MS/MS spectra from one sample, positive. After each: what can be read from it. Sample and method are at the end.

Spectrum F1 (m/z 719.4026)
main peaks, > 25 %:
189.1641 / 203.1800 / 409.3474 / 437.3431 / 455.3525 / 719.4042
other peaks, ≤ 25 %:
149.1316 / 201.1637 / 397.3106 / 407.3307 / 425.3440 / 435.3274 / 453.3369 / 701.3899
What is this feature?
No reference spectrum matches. Formula candidates: C39H59O12+, score 0.73. The first would be C39H58O12 as [M+H]+. Under C39H59O12+: fragments: 701.3899 C39H57O11+, 455.3525 C30H47O3+, 453.3369 C30H45O3+, 437.3431 C30H45O2+, 435.3274 C30H43O2+, 425.3440 C29H45O2+, 409.3474 C29H45O+, 407.3307 C29H43O+, 397.3106 C27H41O2+, 203.1800 C15H23+, 201.1637 C15H21+, 189.1641 C14H21+. Neutral losses: H2O to 701.3899.

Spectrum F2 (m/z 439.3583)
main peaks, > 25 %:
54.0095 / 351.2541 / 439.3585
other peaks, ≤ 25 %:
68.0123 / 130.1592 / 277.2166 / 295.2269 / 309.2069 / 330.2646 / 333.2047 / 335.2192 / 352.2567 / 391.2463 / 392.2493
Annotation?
Ion formula C30H47O2+; adduct and structure open. This scan alone may not settle the call.

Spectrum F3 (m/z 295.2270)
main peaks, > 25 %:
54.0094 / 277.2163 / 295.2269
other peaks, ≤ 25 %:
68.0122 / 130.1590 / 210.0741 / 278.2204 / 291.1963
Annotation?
Best ion formula, uncertain: C18H31O3+.
Peak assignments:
  277.2163 = C18H29O2+ (loss of H2O)
  295.2269 = C18H31O3+ precursor

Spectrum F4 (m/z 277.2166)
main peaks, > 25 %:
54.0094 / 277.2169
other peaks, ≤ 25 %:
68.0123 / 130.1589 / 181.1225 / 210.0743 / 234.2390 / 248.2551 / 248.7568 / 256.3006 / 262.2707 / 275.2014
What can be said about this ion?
Best ion formula, uncertain: C18H29O2+. Another ion of the same compound would help confirm this.
Peak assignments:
  181.1225 = C11H17O2+ (loss of C7H12)
  277.2169 = C18H29O2+ precursor

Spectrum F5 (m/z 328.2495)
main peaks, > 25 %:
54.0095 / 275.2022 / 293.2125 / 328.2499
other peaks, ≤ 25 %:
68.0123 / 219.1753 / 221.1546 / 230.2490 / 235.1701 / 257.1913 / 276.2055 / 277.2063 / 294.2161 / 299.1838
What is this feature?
Best ion formula, uncertain: C18H34NO4+.
Peak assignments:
  68.0123 = C3H2NO+
  230.2490 = C14H32NO+ (loss of C4H2O3)
  235.1701 = C15H23O2+ (loss of C3H11NO2)
  257.1913 = C18H25O+ (loss of H9NO3)
  275.2022 = C18H27O2+ (loss of 2 H2O + NH3)
  293.2125 = C18H29O3+ (loss of H2O + NH3)
  328.2499 = C18H34NO4+ precursor

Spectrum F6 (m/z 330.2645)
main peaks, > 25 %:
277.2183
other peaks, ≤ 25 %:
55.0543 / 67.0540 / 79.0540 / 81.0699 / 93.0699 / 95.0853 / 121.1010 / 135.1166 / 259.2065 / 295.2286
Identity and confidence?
Ion C18H36NO4+, likely [M+NH4]+ of C18H32O4; structure open.
Peak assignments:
  55.0543 = C4H7+
  67.0540 = C5H7+
  79.0540 = C6H7+
  81.0699 = C6H9+
  93.0699 = C7H9+
  95.0853 = C7H11+
  121.1010 = C9H13+
  135.1166 = C10H15+
  259.2065 = C18H27O+ (loss of H9NO3)
  295.2286 = C18H31O3+ (loss of H2O + NH3)

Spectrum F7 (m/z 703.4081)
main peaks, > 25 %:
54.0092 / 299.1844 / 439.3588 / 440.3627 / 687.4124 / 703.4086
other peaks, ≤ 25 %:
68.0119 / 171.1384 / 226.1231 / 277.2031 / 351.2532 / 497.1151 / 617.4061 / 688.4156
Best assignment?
Best ion formula, uncertain: C39H59O11+. This scan alone may not settle the call.
Peak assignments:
  171.1384 = C10H19O2+
  299.1844 = C16H27O5+
  351.2532 = C21H35O4+
  439.3588 = C30H47O2+
  617.4061 = C36H57O8+ (loss of C3H2O3)
  703.4086 = C39H59O11+ precursor

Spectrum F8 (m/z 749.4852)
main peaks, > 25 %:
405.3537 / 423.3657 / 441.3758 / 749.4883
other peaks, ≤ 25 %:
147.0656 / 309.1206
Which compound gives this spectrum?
Best ion formula, uncertain: C42H69O11+.

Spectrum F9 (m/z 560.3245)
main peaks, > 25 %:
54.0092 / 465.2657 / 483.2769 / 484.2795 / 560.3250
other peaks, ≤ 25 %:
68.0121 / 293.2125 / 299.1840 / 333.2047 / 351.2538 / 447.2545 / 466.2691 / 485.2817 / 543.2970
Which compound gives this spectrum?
Best ion formula, uncertain: C32H42N5O4+.
Peak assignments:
  293.2125 = C18H29O3+
  465.2657 = C30H33N4O+ (loss of C2H9NO3)
  483.2769 = C30H35N4O2+ (loss of C2H7NO2)
  543.2970 = C32H39N4O4+ (loss of NH3)
  560.3250 = C32H42N5O4+ precursor

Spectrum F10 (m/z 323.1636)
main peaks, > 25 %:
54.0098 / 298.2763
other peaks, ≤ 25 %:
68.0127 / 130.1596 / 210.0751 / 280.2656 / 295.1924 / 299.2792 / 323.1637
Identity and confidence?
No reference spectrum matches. No confident formula. Fragments with one fitting formula: 130.1596 C8H20N+, 68.0127 C3H2NO+.

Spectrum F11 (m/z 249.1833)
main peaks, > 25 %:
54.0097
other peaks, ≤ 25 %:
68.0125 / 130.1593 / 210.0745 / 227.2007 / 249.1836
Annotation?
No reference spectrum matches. No confident formula. Fragments with one fitting formula: 130.1593 C8H20N+.

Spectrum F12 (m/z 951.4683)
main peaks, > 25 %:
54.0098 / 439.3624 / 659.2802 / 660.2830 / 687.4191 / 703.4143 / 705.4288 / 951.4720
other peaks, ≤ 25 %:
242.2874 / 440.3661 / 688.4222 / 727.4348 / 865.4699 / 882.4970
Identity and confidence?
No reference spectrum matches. No confident formula. Neutral losses: C3H2O3 to 865.4699.

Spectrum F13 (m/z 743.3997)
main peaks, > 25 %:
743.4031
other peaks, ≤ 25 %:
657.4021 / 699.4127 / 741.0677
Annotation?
Best ion formula, uncertain: C39H60NaO12+.
Peak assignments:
  657.4021 = C38H57O9+ (loss of CH3NaO3)
  699.4127 = C38H60NaO10+ (loss of CO2)
  743.4031 = C39H60NaO12+ precursor

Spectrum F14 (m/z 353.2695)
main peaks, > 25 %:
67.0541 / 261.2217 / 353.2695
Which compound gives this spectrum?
A weak lead: MG 18:3, C21H36O4, [M+H]+. This scan alone may not settle the call.
Peak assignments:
  67.0541 = C5H7+
  261.2217 = C18H29O+ (loss of C3H8O3)
  353.2695 = C21H37O4+ precursor

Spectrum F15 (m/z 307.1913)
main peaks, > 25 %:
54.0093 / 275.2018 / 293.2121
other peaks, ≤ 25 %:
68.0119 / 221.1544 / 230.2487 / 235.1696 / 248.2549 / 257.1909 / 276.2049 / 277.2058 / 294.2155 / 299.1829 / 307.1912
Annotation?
Best ion formula, uncertain: C18H27O4+.

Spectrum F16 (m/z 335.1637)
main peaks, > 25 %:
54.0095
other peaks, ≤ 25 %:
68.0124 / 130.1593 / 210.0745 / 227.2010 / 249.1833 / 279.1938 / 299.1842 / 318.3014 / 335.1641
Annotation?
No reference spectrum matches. Formula candidates: C17H24ClN4O+, score 0.13. Fragments with one fitting formula: 130.1593 C8H20N+.

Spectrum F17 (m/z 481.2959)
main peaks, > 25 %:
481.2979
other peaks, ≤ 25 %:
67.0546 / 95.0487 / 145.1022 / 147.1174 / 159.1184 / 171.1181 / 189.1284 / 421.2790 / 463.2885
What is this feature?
Best ion formula, uncertain: C30H41O5+. Possibly formed in the source.
Peak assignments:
  67.0546 = C5H7+
  95.0487 = C6H7O+
  145.1022 = C11H13+
  147.1174 = C11H15+
  171.1181 = C13H15+
  189.1284 = C13H17O+
  481.2979 = C30H41O5+ precursor

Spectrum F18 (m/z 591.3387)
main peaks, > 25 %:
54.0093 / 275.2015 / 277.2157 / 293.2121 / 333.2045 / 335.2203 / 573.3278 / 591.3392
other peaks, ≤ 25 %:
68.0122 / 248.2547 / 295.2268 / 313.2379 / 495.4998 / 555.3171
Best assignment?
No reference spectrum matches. No confident formula. Neutral losses: H2O to 573.3278, 2 H2O to 555.3171.

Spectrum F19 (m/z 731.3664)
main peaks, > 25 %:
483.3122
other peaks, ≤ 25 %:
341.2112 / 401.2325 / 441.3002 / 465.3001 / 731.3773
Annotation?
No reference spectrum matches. Formula candidates: C39H55O13+, score 0.79. The first would be C39H54O13 as [M+H]+. Under C39H55O13+: main product ions: 483.3122 C30H43O5+, 465.3001 C30H41O4+, 441.3002 C28H41O4+, 401.2325 C24H33O5+, 341.2112 C22H29O3+.

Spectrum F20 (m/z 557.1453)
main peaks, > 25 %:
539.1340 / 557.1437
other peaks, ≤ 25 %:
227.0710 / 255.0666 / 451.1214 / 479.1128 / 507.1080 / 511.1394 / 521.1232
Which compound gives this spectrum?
Best ion formula, uncertain: C31H25O10+.
Chance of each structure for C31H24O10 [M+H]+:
  COc1cc(O)c2c(O)c3c(c(-c4c(OC)cc5c(c4O)C(=O)c4c(O)cc(C)cc4C5=O)c2c1)CC(C)OC3=O, p=10%
  Diaporthemin B, COc1cc2cc3c(c(O)c2c(O)c1-c1c(O)cc(O)c2c1C(=O)c1cc(C)cc(O)c1C2=O)C(=O)CC(C)(O)C3, p=4%
  other, p=86%
Peak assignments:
  227.0710 = C14H11O3+
  255.0666 = C15H11O4+
  479.1128 = C29H19O7+ (loss of C2H6O3)
  507.1080 = C30H19O8+ (loss of CH6O2)
  511.1394 = C30H23O8+ (loss of CH2O2)
  521.1232 = C31H21O8+ (loss of 2 H2O)
  539.1340 = C31H23O9+ (loss of H2O)
  557.1437 = C31H25O10+ precursor

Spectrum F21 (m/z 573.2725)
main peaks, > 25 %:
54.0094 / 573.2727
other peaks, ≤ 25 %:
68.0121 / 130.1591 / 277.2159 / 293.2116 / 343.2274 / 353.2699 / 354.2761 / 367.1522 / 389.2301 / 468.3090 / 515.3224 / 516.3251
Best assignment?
Ion C32H37N4O6+, likely [M+H]+ of C32H36N4O6; structure open. This scan alone may not settle the call.
Peak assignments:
  130.1591 = C8H20N+
  277.2159 = C18H29O2+
  293.2116 = C18H29O3+
  343.2274 = C22H31O3+
  367.1522 = C20H21N3O4+•
  573.2727 = C32H37N4O6+ precursor

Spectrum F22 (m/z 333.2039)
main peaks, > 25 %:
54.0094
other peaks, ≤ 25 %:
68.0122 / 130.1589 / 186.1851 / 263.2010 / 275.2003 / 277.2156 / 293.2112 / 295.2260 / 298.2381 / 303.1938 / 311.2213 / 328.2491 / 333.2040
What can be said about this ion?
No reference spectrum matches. Formula candidates: C18H30NaO4+, score 0.17. Neutral losses: CH2O to 303.1938. Fragments with one fitting formula: 130.1589 C8H20N+.

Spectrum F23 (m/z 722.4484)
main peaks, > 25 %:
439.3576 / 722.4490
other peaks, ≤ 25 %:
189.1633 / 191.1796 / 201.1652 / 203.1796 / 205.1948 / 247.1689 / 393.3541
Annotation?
Ion C39H64NO11+, likely [M+NH4]+ of C39H60O11; structure open.
Chance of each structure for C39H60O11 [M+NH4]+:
  CC1(C)CCC2(C(=O)O)CCC3(C)C(=CCC4C5(C)CCC(OC6OC(COC(=O)CC(=O)O)C(O)C(O)C6O)C(C)(C)C5CCC43C)C2C1 (in silico), p=13%
  other, p=87%
Peak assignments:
  189.1633 = C14H21+
  191.1796 = C14H23+
  201.1652 = C15H21+
  203.1796 = C15H23+
  205.1948 = C15H25+
  247.1689 = C16H23O2+
  393.3541 = C29H45+
  439.3576 = C30H47O2+
  722.4490 = C39H64NO11+ precursor

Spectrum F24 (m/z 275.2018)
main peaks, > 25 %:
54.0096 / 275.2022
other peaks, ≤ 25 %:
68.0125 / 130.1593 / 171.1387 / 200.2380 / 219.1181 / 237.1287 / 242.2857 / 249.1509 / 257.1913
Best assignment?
[M+H]+ of C18H26O2; best candidate, uncertain: Nandrolone, CC12CCC3C4CCC(=O)C=C4CCC3C1CCC2O.
Chance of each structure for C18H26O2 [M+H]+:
  Nandrolone, CC12CCC3C4CCC(=O)C=C4CCC3C1CCC2O, p=56%
  other, p=44%
Peak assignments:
  171.1387 = C10H19O2+
  257.1913 = C18H25O+ (loss of H2O)
  275.2022 = C18H27O2+ precursor

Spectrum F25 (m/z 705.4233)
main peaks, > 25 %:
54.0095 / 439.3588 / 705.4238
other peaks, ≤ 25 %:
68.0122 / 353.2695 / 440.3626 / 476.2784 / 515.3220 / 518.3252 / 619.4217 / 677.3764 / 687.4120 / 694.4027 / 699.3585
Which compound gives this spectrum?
Best ion formula, uncertain: C39H61O11+.
Peak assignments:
  353.2695 = C21H37O4+
  439.3588 = C30H47O2+
  476.2784 = C27H40O7+•
  515.3220 = C27H47O9+
  518.3252 = C30H46O7+•
  619.4217 = C36H59O8+ (loss of C3H2O3)
  687.4120 = C39H59O10+ (loss of H2O)
  705.4238 = C39H61O11+ precursor

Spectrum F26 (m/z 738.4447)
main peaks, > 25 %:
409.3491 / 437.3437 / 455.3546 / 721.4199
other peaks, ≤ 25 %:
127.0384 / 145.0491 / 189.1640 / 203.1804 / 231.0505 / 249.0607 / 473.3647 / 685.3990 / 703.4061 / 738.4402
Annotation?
Best ion formula, uncertain: C39H64NO12+.
Peak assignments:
  127.0384 = C6H7O3+
  145.0491 = C6H9O4+
  189.1640 = C14H21+
  203.1804 = C15H23+
  231.0505 = C9H11O7+
  249.0607 = C9H13O8+
  409.3491 = C29H45O+
  437.3437 = C30H45O2+
  455.3546 = C30H47O3+
  473.3647 = C30H49O4+
  685.3990 = C39H57O10+ (loss of 2 H2O + NH3)
  703.4061 = C39H59O11+ (loss of H2O + NH3)
  721.4199 = C39H61O12+ (loss of NH3)
  738.4402 = C39H64NO12+ precursor

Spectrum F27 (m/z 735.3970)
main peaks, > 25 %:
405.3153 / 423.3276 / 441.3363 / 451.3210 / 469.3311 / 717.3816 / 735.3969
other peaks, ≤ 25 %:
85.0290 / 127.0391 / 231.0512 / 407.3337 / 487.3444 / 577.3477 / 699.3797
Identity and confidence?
Best ion formula, uncertain: C39H59O13+.
Peak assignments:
  85.0290 = C4H5O2+
  127.0391 = C6H7O3+
  231.0512 = C9H11O7+
  405.3153 = C29H41O+
  407.3337 = C29H43O+
  423.3276 = C29H43O2+
  441.3363 = C29H45O3+
  451.3210 = C30H43O3+
  469.3311 = C30H45O4+
  487.3444 = C30H47O5+
  735.3969 = C39H59O13+ precursor

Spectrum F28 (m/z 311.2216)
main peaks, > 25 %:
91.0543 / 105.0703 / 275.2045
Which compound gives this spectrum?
Best ion formula, uncertain: C18H31O4+. Another ion of the same compound would help confirm this.

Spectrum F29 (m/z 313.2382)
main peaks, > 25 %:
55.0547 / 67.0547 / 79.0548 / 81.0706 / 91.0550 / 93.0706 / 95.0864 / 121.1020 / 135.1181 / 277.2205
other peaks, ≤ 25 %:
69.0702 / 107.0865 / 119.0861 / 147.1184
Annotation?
Ion formula C18H33O4+; adduct and structure open.
Peak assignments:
  55.0547 = C4H7+
  67.0547 = C5H7+
  69.0702 = C5H9+
  79.0548 = C6H7+
  81.0706 = C6H9+
  91.0550 = C7H7+
  93.0706 = C7H9+
  95.0864 = C7H11+
  107.0865 = C8H11+
  119.0861 = C9H11+
  121.1020 = C9H13+
